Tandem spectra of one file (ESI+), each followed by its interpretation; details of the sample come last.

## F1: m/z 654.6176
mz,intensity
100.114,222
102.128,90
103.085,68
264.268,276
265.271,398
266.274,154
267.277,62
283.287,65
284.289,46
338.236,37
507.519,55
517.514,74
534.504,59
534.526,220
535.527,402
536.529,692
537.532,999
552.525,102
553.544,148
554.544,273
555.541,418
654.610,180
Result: Likely inorganic or metal-containing ion. Confidence 0.80. RT 7.1 min.

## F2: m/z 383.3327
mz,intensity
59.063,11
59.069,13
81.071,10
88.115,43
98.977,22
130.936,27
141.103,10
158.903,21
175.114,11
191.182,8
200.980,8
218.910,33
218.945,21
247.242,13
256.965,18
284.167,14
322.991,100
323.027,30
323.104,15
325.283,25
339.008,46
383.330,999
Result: Tentative composition C27H43O+. This spectrum alone may not be enough to confirm it. RT 7.4 min.

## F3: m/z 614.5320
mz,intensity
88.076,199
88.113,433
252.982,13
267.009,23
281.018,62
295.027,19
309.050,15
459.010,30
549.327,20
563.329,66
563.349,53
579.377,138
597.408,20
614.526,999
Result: Small ions: 88.113 C5H14N+, 88.076 C4H10NO+. RT 6.5 min.

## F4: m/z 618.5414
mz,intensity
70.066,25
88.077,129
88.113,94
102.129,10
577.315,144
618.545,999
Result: Small ions: 102.129 C6H16N+, 88.113 C5H14N+, 70.066 C4H8N+. Possible markers: 70.066 (proline immonium). RT 8.2 min.

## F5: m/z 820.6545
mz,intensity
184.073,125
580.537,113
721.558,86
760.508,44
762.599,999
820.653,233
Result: Tentative composition C49H91NO6P+. Another ion of the same compound would help confirm this. Confidence 0.52. RT 7.2 min.
Peak formulas, by exact mass: 820.653 precursor; 762.599 C46H83O6P+•; 721.558 C43H78O6P+ (C6H13N lost); 184.073 C5H15NO4P+

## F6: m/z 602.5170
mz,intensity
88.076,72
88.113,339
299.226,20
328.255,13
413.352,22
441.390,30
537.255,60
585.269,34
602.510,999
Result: Small ions: 88.113 C5H14N+, 88.076 C4H10NO+. RT 7.8 min.

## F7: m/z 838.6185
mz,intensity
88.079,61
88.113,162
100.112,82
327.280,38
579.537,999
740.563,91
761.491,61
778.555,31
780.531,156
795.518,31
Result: Small ions: 100.112 C6H14N+, 88.113 C5H14N+. RT 6.4 min.

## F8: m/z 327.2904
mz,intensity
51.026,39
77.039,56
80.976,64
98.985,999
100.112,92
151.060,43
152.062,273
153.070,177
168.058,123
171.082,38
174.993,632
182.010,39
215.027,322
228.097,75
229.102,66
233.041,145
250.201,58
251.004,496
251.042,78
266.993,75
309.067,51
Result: Small ions: 100.112 C6H14N+, 77.039 C6H5+. RT 6.4 min.

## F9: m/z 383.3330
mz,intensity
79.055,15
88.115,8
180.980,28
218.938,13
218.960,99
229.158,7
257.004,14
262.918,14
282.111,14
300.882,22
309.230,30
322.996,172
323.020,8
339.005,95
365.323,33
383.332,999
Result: Losses from the precursor: H2O to 365.323. Small ions: 79.055 C6H7+. RT 9.4 min.

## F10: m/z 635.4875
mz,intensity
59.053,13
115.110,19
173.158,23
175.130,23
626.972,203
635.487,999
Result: Tentative composition C34H70N2O6P+. What was isolated is the M+2 isotope of that ion. RT 3.9 min.

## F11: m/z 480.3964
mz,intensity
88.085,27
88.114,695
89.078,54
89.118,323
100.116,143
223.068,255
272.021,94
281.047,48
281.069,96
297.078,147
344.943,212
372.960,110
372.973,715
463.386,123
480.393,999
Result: Tentative composition C29H52NO4+. What was isolated is the M+2 isotope of that ion. RT 6.6 min.

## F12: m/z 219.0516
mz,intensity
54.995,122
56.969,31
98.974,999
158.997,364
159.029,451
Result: Likely metal adduct ion. Confidence 0.60. RT 6.4 min.

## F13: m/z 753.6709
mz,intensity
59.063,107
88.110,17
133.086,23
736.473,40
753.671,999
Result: Ion formula C45H89N2O6+; adduct and structure open. Another ion of the same compound would help confirm this. RT 9.5 min.

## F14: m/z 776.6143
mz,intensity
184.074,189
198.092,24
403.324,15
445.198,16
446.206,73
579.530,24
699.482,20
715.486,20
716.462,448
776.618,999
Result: Tentative composition C43H87NO8P+. A better scan would help confirm this. RT 7.5 min.

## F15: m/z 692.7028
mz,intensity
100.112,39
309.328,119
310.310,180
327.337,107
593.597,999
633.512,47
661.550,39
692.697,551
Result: Formula candidates: C44H90N3O2+ (score 0.09, explains 78%). RT 8.2 min.

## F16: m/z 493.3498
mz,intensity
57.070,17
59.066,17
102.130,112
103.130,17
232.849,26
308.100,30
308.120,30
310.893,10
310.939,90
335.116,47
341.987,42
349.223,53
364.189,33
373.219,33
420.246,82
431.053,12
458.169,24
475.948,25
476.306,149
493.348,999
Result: Ion formula C27H50NaO6+; adduct and structure open. Another ion of the same compound would help confirm this. RT 5.2 min.

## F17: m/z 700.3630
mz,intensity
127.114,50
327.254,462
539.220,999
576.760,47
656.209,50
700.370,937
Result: Formula candidates: C45H50NO6+ (score 0.12, explains 72%). RT 5.1 min.

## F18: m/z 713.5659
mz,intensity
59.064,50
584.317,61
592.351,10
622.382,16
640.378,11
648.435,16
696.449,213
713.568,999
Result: Ion formula C40H77N2O8+; adduct and structure open. Another ion of the same compound would help confirm this. RT 5.8 min.

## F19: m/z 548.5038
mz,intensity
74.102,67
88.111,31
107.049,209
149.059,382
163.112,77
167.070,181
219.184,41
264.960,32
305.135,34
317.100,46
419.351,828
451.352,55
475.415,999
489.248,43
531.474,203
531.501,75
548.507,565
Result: [M+NH4]+ of C35H62O3; probably Irganox 1076, CCCCCCCCCCCCCCCCCCOC(=O)CCc1cc(C(C)(C)C)c(O)c(C(C)(C)C)c1 or a near isomer. Likely class: Fatty Acyls. Confidence 0.86. RT 9.4 min.
Chance of each structure for C35H62O3 [M+NH4]+: Irganox 1076, CCCCCCCCCCCCCCCCCCOC(=O)CCc1cc(C(C)(C)C)c(O)c(C(C)(C)C)c1: 0.38; octadecyl 3-(2,3-ditert-butyl-4-hydroxyphenyl)propanoate, CCCCCCCCCCCCCCCCCCOC(=O)CCc1ccc(O)c(C(C)(C)C)c1C(C)(C)C: 0.03; other: 0.59
Peak formulas, by exact mass: 548.507 precursor; 475.415 C31H55O3+ (C4H11N lost); 419.351 C27H47O3+; 167.070 C9H11O3+; 163.112 C11H15O+; 107.049 C7H7O+

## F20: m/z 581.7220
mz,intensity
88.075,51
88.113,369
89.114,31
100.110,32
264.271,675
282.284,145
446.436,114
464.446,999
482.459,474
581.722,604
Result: Small ions: 88.113 C5H14N+, 88.075 C4H10NO+. RT 5.4 min.

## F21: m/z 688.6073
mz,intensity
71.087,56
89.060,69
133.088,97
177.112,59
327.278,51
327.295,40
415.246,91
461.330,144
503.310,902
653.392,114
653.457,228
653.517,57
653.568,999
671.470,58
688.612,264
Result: Losses from the precursor: H2O + NH3 to 653.568. Small ions: 89.060 C4H9O2+, 71.087 C5H11+. RT 7.9 min.

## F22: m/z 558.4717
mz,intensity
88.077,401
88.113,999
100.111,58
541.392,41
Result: Small ions: 100.111 C6H14N+, 88.113 C5H14N+, 88.077 C4H10NO+. Formula candidates: C32H64NO6+ (score 0.78, explains 84%). RT 5.1 min.

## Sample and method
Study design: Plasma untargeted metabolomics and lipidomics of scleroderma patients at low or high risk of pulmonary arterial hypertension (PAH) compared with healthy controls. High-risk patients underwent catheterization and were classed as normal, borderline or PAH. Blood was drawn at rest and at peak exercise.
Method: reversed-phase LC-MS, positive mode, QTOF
Run type: standard
Material: lipid standards
Title: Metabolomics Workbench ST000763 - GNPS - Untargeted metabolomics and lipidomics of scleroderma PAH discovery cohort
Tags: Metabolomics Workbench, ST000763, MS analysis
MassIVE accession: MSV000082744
